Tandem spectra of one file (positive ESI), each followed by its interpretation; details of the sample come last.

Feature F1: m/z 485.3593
strong (>30%): 102.0913 [C5H12NO+] 485.3574 [precursor]
medium (5-30%): 84.0808 [C5H10N+ tetrahydropyridinium (piperidine type)] 123.1167 [C9H15+] 128.1069 [C7H14NO+] 184.1693 [C11H22NO+ from *C1CC(C)(C)N(CCO)C(C)(C)C1] 302.1956 [C15H28NO5+ from *OC(=O)CCC(=O)OC1CC(C)(C)N(CCO)C(C)(C)C1]
weak (<5%): 53.9280 81.0699 202.1070 385.2691
Result: Likely CC1(C)CC(OC(=O)CCC(=O)OC2CC(C)(C)N(CCO)C(C)(C)C2)CC(C)(C)N1CCO (C26H48N2O6, [M+H]+). Estimated probability 0.72. Retention 0.7 min.
Candidates for C26H48N2O6 [M+H]+, with the chance of each: CC1(C)CC(OC(=O)CCC(=O)OC2CC(C)(C)N(CCO)C(C)(C)C2)CC(C)(C)N1CCO 0.72; CCON1C(C)(C)CC(OC(=O)CCC(=O)OC2CC(C)(C)N(OCC)C(C)(C)C2)CC1(C)C 0.04; none of these 0.24

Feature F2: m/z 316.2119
strong (>30%): 102.0913 [C5H12NO+] 216.1226 [C10H18NO4+] 316.2110 [precursor]
medium (5-30%): 81.0699 [C6H9+] 84.0808 [C5H10N+] 99.0441 [C5H7O2+] 115.0389 [C5H7O3+] 123.1167 [C9H15+] 159.0649 [C7H11O4+] 176.0914 [C7H14NO4+]
weak (<5%): 85.0648 95.0856 128.1069 [C7H14NO+]
Result: [M+H]+ of C16H29NO5; best candidate, uncertain: COC(=O)CCC(=O)OCCN1C(C)(C)CC(O)CC1(C)C. Likely class: Fatty Acyls. Estimated probability 0.61. Retention 0.7 min.
Candidates for C16H29NO5 [M+H]+, with the chance of each: COC(=O)CCC(=O)OCCN1C(C)(C)CC(O)CC1(C)C 0.61; C=C(CC(=O)OC)OOCCN1C(C)(C)CC(O)CC1(C)C 0.07; COC(=O)CCC(=O)OCCN1C(C)(C)CCC(O)C1(C)C 0.05; none of these 0.27

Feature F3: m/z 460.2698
strong (>30%): 119.0855 [C9H11+]
medium (5-30%): 107.0855 [C8H11+] 135.0803 [C9H11O+] 415.2106 [C24H31O6+ (loss of C2H7N)]
weak (<5%): 69.0336 129.0545 133.0647 281.1378 [C15H21O5+]
Result: Tentative composition C26H38NO6+. This scan alone may not settle the call. Estimated probability 0.85. Retention 0.8 min.

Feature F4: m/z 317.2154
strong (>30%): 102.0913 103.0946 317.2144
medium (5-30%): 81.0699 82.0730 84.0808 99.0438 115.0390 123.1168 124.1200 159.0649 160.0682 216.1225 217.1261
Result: [M+H]+ of C16H29NO5; best candidate, uncertain: COC(=O)CCC(=O)OCCN1C(C)(C)CC(O)CC1(C)C. What was isolated is the M+1 isotope of that ion. Estimated probability 0.55. Retention 0.8 min.

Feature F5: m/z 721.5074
strong (>30%): 147.0914 [C9H11N2+]
medium (5-30%): 84.0806 [C5H10N+] 102.0911 [C5H12NO+] 118.8387 123.1168 [C9H15+] 145.0493 148.0946 184.0731 [C5H15NO4P+] 202.1068 475.8351 547.6791 594.0590 601.0021 721.5055 [precursor]
Result: Tentative composition C44H70N2O4P+. Another ion of the same compound would help confirm this. Estimated probability 0.89. Retention 0.8 min.

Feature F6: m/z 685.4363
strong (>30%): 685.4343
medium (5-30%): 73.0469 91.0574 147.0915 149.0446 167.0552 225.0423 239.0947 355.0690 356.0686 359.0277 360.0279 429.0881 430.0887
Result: Likely siloxane background ion. Estimated probability 0.95. Retention 0.8 min.

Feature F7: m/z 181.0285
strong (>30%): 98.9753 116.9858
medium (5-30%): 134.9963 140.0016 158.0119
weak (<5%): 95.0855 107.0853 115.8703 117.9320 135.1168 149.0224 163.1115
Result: Likely inorganic or metal-containing ion. Estimated probability 0.80. Retention 0.8 min.

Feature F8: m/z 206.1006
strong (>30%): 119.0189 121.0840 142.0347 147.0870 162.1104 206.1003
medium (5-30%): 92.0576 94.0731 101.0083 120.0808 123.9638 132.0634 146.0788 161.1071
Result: Ion formula C11H13N2O2+; adduct and structure open. What was isolated is the M+1 isotope of that ion. Retention 0.8 min.

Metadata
Instrument: Thermo Fusion
Material: metabolite standards
Method: positive ion mode
Run type: standard
Dataset: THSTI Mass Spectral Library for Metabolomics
